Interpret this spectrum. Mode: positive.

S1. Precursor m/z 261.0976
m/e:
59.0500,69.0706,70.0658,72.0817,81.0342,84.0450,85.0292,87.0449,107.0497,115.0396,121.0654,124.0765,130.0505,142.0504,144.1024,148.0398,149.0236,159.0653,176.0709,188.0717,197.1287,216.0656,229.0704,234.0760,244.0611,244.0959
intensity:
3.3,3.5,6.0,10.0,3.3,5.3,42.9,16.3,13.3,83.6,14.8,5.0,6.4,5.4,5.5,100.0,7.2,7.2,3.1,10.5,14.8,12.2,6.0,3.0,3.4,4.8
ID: The ion is C11H17O7+. A better scan would help confirm this. RT 334 s.
Fragment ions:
  85.0292 = C4H5O2+
  87.0449 = C4H7O2+
  107.0497 = C7H7O+
  115.0396 = C5H7O3+
  121.0654 = C8H9O+
  149.0236 = C8H5O3+
  159.0653 = C7H11O4+

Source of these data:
Source: Cyrtopodium glutiniferum
MS platform: Q Exactive Plus
Preparation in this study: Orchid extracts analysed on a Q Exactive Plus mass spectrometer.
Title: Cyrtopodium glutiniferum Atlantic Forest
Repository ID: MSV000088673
